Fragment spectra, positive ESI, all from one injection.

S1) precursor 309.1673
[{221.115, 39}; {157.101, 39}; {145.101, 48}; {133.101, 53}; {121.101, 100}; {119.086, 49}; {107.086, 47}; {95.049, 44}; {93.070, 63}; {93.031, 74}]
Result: Small ions: 145.101 C11H13+, 133.101 C10H13+, 119.086 C9H11+, 107.086 C8H11+, 95.049 C6H7O+, 93.070 C7H9+. Formula: undetermined. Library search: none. Observed at 332 s.

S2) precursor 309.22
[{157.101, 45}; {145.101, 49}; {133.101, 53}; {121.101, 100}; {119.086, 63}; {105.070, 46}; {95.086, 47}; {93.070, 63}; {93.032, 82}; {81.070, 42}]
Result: Small ions: 157.101 C12H13+, 145.101 C11H13+, 133.101 C10H13+, 119.086 C9H11+, 105.070 C8H9+, 95.086 C7H11+, 93.070 C7H9+, 81.070 C6H9+. Formula: undetermined. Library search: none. Observed at 332 s.

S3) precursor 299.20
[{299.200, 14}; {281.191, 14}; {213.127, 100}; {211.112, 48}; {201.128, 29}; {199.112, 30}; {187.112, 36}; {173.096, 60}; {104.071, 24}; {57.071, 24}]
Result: Formula: undetermined. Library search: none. Observed at 334 s.

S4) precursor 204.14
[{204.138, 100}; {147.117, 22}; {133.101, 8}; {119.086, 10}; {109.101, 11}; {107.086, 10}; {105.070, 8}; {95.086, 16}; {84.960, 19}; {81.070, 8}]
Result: Small ions: 147.117 C11H15+, 133.101 C10H13+, 119.086 C9H11+, 109.101 C8H13+, 107.086 C8H11+, 105.070 C8H9+, 95.086 C7H11+, 81.070 C6H9+. Formula: undetermined. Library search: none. Observed at 334 s.

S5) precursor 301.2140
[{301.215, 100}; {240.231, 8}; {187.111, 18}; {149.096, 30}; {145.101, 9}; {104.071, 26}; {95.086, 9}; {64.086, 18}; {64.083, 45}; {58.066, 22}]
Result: Small ions: 149.096 C10H13O+, 104.071 C4H10NO2+, 95.086 C7H11+, 58.066 C3H8N+. Formula: undetermined. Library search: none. Observed at 334 s.

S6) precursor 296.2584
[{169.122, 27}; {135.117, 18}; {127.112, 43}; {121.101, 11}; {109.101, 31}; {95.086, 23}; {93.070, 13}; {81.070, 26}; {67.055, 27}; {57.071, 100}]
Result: Small ions: 135.117 C10H15+, 127.112 C8H15O+, 109.101 C8H13+, 95.086 C7H11+, 93.070 C7H9+, 81.070 C6H9+, 67.055 C5H7+. Formula: undetermined. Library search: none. Observed at 336 s.

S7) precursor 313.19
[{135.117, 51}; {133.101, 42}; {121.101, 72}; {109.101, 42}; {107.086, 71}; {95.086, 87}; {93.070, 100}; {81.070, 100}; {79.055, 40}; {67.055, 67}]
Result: Small ions: 135.117 C10H15+, 133.101 C10H13+, 109.101 C8H13+, 107.086 C8H11+, 95.086 C7H11+, 93.070 C7H9+, 81.070 C6H9+, 79.055 C6H7+, 67.055 C5H7+. Formula: undetermined. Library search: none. Observed at 336 s.

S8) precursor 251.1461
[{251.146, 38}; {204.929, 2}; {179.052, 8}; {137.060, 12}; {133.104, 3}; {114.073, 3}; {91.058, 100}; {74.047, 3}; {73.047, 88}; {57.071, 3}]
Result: Likely metal adduct ion. Estimated probability 0.86. Observed at 336 s.

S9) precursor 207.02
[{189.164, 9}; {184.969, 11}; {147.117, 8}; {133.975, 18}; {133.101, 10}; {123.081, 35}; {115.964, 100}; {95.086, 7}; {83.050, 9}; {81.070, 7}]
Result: Likely inorganic or metal-containing ion. A better scan would help confirm this. Estimated probability 0.78. Observed at 337 s.

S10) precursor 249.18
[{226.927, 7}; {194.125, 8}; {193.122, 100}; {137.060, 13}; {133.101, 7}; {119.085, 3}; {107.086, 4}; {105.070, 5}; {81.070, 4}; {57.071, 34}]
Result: Formula: undetermined. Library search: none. Observed at 338 s.

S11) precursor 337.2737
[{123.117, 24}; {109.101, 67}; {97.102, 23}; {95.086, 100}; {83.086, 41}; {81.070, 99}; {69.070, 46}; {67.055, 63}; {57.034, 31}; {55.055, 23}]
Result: Small ions: 123.117 C9H15+, 109.101 C8H13+, 97.102 C7H13+, 95.086 C7H11+, 83.086 C6H11+, 81.070 C6H9+, 69.070 C5H9+, 67.055 C5H7+. Formula: undetermined. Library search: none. Observed at 338 s.

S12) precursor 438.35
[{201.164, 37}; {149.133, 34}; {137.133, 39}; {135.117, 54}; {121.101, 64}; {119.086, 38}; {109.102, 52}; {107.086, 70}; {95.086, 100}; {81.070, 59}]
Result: Small ions: 149.133 C11H17+, 137.133 C10H17+, 135.117 C10H15+, 119.086 C9H11+, 109.102 C8H13+, 107.086 C8H11+, 95.086 C7H11+, 81.070 C6H9+. Formula: undetermined. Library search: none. Observed at 339 s.

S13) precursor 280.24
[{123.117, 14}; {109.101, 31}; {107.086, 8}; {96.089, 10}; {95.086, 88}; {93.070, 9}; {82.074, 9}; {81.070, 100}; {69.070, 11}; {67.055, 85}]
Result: Small ions: 123.117 C9H15+, 109.101 C8H13+, 107.086 C8H11+, 95.086 C7H11+, 93.070 C7H9+, 81.070 C6H9+, 69.070 C5H9+, 67.055 C5H7+. Formula: undetermined. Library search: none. Observed at 340 s.

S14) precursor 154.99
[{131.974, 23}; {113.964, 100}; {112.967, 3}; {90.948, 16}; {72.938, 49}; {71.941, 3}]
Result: Likely inorganic or metal-containing ion. Estimated probability 0.80. Observed at 340 s.

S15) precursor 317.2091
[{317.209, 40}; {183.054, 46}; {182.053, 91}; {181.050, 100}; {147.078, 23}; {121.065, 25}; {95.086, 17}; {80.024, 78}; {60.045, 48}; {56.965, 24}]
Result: Small ions: 121.065 C8H9O+, 95.086 C7H11+. Formula: undetermined. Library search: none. Observed at 340 s.

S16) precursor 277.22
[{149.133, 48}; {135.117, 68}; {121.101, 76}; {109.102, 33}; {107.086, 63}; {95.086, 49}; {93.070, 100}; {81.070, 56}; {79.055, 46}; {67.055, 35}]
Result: Small ions: 67.055 C5H7+. Formula: undetermined. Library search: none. Observed at 341 s.

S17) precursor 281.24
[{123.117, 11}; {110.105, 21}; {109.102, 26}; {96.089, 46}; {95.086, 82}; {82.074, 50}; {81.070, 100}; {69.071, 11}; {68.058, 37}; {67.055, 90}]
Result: Small ions: 81.070 C6H9+, 69.071 C5H9+. Formula: undetermined. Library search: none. Observed at 341 s.

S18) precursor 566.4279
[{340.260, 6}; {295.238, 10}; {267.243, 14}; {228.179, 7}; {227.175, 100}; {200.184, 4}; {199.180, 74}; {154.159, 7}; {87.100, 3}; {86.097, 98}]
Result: Small ions: 154.159 C10H20N+, 86.097 C5H12N+. Commonly read as 86.097 (leucine or isoleucine immonium), though other structures fit. Formula: undetermined. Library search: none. Observed at 342 s.

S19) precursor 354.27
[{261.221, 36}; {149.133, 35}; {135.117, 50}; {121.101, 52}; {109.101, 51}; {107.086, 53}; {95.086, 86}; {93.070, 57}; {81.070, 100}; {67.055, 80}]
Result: Small ions: 149.133 C11H17+, 135.117 C10H15+, 109.101 C8H13+, 107.086 C8H11+, 95.086 C7H11+, 93.070 C7H9+, 81.070 C6H9+, 67.055 C5H7+. Formula: undetermined. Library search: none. Observed at 343 s.

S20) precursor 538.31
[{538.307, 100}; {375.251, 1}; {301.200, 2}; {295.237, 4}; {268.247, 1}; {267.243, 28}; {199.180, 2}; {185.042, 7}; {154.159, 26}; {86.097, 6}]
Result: Small ions: 154.159 C10H20N+, 86.097 C5H12N+. Commonly read as 86.097 (leucine or isoleucine immonium), though other structures fit. Formula: undetermined. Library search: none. Observed at 343 s.

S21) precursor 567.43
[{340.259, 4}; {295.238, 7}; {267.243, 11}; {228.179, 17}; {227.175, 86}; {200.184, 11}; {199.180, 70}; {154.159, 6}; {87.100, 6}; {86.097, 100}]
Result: Tentatively Viscumamide, CCC(C)C1NC(=O)C(CC(C)C)NC(=O)C(C(C)CC)NC(=O)C(CC(C)C)NC(=O)C(CC(C)C)NC1=O or a related isomer (C30H55N5O5, [M+H]+). The selected precursor is its M+1 isotope peak. Estimated probability 0.50. Observed at 343 s.

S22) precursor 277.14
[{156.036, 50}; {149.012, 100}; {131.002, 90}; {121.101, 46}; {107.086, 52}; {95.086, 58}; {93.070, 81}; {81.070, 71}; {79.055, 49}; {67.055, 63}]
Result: Small ions: 107.086 C8H11+, 95.086 C7H11+, 93.070 C7H9+, 81.070 C6H9+, 79.055 C6H7+, 67.055 C5H7+. Formula: undetermined. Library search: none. Observed at 343 s.

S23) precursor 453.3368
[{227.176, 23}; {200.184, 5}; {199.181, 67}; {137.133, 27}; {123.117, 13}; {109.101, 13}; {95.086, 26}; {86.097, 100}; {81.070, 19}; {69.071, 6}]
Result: Small ions: 137.133 C10H17+, 123.117 C9H15+, 109.101 C8H13+, 95.086 C7H11+, 86.097 C5H12N+, 81.070 C6H9+. Commonly read as 86.097 (leucine or isoleucine immonium), though other structures fit. Formula: undetermined. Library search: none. Observed at 344 s.

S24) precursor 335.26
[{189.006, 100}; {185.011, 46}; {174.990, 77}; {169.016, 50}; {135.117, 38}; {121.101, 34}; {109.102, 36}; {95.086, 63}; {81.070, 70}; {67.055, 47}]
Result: Small ions: 135.117 C10H15+, 109.102 C8H13+, 95.086 C7H11+, 81.070 C6H9+. Formula: undetermined. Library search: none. Observed at 344 s.

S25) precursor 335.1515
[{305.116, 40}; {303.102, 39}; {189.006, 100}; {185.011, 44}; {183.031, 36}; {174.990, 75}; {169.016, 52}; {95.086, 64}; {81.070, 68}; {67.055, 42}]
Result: Small ions: 95.086 C7H11+, 81.070 C6H9+. Formula: undetermined. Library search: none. Observed at 344 s.

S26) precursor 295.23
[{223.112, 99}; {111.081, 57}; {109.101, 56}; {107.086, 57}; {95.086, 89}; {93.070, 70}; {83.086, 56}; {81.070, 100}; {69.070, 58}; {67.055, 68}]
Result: Small ions: 95.086 C7H11+, 93.070 C7H9+, 83.086 C6H11+, 81.070 C6H9+, 69.070 C5H9+, 67.055 C5H7+. Formula: undetermined. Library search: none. Observed at 346 s.

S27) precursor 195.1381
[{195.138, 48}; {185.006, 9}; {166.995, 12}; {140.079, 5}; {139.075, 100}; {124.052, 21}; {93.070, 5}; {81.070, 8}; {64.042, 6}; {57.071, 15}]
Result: Small ions: 93.070 C7H9+, 81.070 C6H9+. Formula: undetermined. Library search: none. Observed at 347 s.

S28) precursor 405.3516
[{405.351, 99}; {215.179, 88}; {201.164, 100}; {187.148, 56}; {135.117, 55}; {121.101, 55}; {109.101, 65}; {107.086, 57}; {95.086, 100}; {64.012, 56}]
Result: Small ions: 135.117 C10H15+, 109.101 C8H13+, 107.086 C8H11+, 95.086 C7H11+. Formula: undetermined. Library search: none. Observed at 347 s.

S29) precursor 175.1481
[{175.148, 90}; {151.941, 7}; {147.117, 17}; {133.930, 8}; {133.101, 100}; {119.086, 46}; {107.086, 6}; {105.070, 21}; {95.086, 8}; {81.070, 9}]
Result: Small ions: 147.117 C11H15+, 133.101 C10H13+, 119.086 C9H11+, 107.086 C8H11+, 105.070 C8H9+, 95.086 C7H11+, 81.070 C6H9+. Formula: undetermined. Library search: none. Observed at 348 s.

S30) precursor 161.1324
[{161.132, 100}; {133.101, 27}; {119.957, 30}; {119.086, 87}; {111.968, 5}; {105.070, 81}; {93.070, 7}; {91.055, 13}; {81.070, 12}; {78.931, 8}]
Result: Small ions: 133.101 C10H13+, 119.086 C9H11+, 105.070 C8H9+, 93.070 C7H9+, 91.055 C7H7+, 81.070 C6H9+. Commonly read as 91.055 (benzyl or tropylium), though other structures fit. Formula: undetermined. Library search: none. Observed at 348 s.

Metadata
Species: Euphorbiaceae
Instrument: Q-Exactive Plus
Preparation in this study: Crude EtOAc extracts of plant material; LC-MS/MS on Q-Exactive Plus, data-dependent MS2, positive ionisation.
Material: plant crude extract
Setting: New Caledonia
Method: Q-Exactive Plus, ddMS2, positive mode
Extract: ethyl acetate
Study: New Caledonian Euphorbiaceae part2
Accession: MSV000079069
